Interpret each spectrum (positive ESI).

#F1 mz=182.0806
**Dominant, above 70% of base peak** 91.053
**Minor, 10-30%** 95.047, 107.048, 118.041, 123.041
**Trace, below 10%** 77.037, 92.057, 94.068, 103.054, 109.051, 117.057, 119.047, 120.051, 124.055, 136.075, 138.061
Assignment: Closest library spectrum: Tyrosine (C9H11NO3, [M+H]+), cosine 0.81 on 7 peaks; too weak to name it. Candidate ion formulas, none certain: C9H12NO3+ 0.64. Top candidate: [M+H]+ of C9H11NO3. Under C9H12NO3+: assigned ions: 136.075 C8H10NO+, 107.048 C7H7O+, 103.054 C8H7+, 91.053 C7H7+, 77.037 C6H5+. Mass differences fit C2H5NO2 to 107.048. Eluted at 83 s.

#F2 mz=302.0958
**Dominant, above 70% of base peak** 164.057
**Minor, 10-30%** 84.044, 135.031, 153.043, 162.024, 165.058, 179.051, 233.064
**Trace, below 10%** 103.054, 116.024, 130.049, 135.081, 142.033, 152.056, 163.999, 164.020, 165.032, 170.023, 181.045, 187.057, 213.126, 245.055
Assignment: Candidate ion formulas, none certain: C15H16N3O2S+ 0.67. Top candidate: [M+H]+ of C15H15N3O2S. Under C15H16N3O2S+: main product ions: 187.057 C12H11S+, 179.051 C10H11OS+, 84.044 C4H6NO+. Eluted at 200 s.

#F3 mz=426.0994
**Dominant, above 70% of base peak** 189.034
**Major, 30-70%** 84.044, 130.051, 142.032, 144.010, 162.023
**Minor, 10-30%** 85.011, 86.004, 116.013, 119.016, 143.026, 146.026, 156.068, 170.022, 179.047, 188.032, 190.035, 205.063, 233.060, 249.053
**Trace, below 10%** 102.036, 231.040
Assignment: Low-mass fragments fit 84.044 C4H6NO+. Eluted at 202 s.

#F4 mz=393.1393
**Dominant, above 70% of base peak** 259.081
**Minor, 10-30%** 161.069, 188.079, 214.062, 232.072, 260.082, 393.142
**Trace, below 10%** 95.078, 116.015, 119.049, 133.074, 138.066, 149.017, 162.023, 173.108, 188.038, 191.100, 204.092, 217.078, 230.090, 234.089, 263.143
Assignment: Likely formula C17H20N4O7 ([M+H]+, ion C17H21N4O7+). Likely class: Pteridines and derivatives. Eluted at 206 s.
Structure candidates for C17H20N4O7 [M+H]+, most likely first: Cc1cc2nc3c(=O)[nH]c(=O)nc-3n(CC(O)C(O)C(O)CO)c2cc1CO (17%); Riboflavol, Cc1cc2nc3c(=O)n(O)c(=O)nc-3n(CC(O)C(O)C(O)CO)c2cc1C (10%); Cc1cc2c(nc3c(=O)[nH]c(=O)nc-3n2CC(O)C(O)C(O)CO)c(O)c1C (in silico) (6%); Cc1cc2nc3c(=O)[nH]c(=O)nc-3n(CC(O)C(O)C(O)CO)c2c(O)c1C (in silico) (4%); other (63%)
Peak assignments: 119.049 C8H7O+; 133.074 C8H9N2+; 138.066 C6H8N3O+; 214.062 C13H10O3+•; 232.072 C13H12O4+•; 393.142 C17H21N4O7+ (precursor)

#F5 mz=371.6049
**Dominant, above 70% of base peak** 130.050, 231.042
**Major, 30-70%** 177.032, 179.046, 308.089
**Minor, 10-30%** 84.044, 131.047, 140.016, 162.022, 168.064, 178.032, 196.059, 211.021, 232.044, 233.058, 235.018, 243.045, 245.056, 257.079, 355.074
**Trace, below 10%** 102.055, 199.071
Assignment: Low-mass fragments fit 130.050 C5H8NO3+, 84.044 C4H6NO+. Eluted at 207 s.

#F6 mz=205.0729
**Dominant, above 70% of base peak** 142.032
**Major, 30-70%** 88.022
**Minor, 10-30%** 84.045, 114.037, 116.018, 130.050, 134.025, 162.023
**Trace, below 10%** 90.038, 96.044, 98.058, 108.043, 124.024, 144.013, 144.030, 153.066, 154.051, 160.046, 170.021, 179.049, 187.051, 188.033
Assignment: Low-mass fragments fit 96.044 C5H6NO+. Eluted at 209 s.

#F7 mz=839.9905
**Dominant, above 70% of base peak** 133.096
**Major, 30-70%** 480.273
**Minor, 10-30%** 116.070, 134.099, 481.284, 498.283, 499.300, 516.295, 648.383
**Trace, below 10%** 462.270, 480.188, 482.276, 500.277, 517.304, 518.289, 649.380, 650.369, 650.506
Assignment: Low-mass fragments fit 133.096 C5H13N2O2+, 116.070 C5H10NO2+. Eluted at 227 s.

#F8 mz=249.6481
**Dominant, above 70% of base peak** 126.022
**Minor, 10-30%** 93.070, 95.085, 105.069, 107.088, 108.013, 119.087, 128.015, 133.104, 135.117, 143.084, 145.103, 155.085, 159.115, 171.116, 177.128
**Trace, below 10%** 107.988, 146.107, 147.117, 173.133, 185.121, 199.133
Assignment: No annotation. Eluted at 231 s.

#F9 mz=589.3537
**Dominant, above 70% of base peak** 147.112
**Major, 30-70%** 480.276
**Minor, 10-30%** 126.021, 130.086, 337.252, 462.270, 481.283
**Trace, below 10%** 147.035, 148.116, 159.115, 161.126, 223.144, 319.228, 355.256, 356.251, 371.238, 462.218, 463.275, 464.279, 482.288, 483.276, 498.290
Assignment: Low-mass fragments fit 147.112 C6H15N2O2+, 130.086 C6H12NO2+. Eluted at 231 s.

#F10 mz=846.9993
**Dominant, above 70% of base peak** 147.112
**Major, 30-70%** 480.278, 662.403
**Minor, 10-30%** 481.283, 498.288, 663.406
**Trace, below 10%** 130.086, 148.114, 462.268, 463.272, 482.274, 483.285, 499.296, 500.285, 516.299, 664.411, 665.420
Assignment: Low-mass fragments fit 147.112 C6H15N2O2+, 130.086 C6H12NO2+. Eluted at 232 s.

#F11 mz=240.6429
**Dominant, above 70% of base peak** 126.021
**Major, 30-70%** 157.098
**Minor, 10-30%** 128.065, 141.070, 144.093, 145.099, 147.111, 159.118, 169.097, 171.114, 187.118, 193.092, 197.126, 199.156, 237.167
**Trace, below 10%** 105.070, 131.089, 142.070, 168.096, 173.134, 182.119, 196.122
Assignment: Unassigned. Eluted at 257 s.

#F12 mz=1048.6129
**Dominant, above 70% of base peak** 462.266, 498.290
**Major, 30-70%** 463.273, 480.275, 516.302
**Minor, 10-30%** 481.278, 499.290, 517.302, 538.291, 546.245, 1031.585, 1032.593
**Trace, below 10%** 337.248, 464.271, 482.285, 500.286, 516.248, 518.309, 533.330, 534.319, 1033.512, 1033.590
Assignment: Tentative composition C52H94N3O14S2+. Another ion of the same compound would help confirm this. Eluted at 267 s.
Peak assignments: 337.248 C19H33N2O3+; 463.273 C32H35N2O+; 480.275 C26H42NO5S+; 500.286 C22H46NO9S+; 1031.585 C52H91N2O14S2+ (loss of NH3); 1032.593 C52H92N2O14S2+•

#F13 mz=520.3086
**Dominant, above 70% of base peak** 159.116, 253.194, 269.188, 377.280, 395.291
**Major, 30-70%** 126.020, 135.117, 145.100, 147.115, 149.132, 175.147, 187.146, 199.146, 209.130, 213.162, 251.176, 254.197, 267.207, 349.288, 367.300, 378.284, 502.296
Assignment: Mass differences fit H2O to 502.296. Low-mass fragments fit 159.116 C12H15+, 149.132 C11H17+, 145.100 C11H13+, 135.117 C10H15+. Eluted at 286 s.

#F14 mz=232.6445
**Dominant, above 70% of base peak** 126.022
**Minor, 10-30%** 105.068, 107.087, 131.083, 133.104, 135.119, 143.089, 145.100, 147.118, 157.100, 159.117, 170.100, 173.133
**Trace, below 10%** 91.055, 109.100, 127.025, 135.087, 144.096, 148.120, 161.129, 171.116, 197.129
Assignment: No annotation. Eluted at 293 s.

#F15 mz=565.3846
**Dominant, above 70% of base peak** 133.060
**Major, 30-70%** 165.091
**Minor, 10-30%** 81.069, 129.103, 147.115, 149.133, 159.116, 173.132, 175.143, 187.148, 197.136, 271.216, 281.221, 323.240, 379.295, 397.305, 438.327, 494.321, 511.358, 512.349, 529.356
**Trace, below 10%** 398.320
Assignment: Tentative composition C31H53N2O7+. Eluted at 304 s.
Peak assignments: 81.069 C6H9+; 133.060 C4H9N2O3+; 159.116 C12H15+; 165.091 C10H13O2+; 173.132 C13H17+; 175.143 C8H19N2O2+; 271.216 C18H27N2+; 281.221 C16H29N2O2+; 379.295 C22H39N2O3+; 397.305 C22H41N2O4+; 494.321 C28H46O7+•

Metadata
Sample origin: Mus musculus
MS platform: maXis
Extract: methanol-water (7:3)
Health: healthy
Method: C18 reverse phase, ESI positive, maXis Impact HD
Material: gall bladder
Treatment: vehicle gavage
Background: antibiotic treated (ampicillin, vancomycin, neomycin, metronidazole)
Title: Antibiotic Mice All Tissue
Tags: Antibiotics, Bile Acids, Mice tissue
Repository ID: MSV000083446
